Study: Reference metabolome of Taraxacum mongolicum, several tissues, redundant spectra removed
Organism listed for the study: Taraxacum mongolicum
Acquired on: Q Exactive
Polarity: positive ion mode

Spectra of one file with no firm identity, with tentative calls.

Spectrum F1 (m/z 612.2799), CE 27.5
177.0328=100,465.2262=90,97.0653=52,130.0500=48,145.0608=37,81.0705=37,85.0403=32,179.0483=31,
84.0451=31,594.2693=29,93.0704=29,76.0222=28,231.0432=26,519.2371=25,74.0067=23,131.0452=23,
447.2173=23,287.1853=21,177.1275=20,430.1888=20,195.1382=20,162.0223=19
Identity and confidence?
Low-mass fragments fit 145.0608 C5H9N2O3+, 130.0500 C5H8NO3+, 97.0653 C6H9O+, 93.0704 C7H9+, 85.0403 C3H5N2O+, 84.0451 C4H6NO+, 81.0705 C6H9+. Possible markers: 84.0451 (glutamate or glutamine fragment).

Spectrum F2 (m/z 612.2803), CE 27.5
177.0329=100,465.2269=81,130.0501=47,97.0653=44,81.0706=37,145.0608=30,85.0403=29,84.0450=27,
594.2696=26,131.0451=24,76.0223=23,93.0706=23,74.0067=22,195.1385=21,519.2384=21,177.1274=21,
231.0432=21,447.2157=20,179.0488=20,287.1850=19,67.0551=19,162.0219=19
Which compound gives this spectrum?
Low-mass fragments fit 145.0608 C5H9N2O3+, 130.0501 C5H8NO3+, 97.0653 C6H9O+, 93.0706 C7H9+, 85.0403 C3H5N2O+, 84.0450 C4H6NO+. Possible markers: 84.0450 (glutamate or glutamine fragment).

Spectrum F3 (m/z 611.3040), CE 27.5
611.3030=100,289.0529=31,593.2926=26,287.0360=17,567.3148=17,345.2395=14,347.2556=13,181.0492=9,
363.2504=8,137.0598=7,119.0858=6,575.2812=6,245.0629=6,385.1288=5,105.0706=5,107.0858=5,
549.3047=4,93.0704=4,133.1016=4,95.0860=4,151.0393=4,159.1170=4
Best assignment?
Mass differences fit CO2 to 567.3148. Low-mass fragments fit 159.1170 C12H15+, 133.1016 C10H13+, 119.0858 C9H11+, 107.0858 C8H11+, 105.0706 C8H9+, 95.0860 C7H11+, 93.0704 C7H9+.
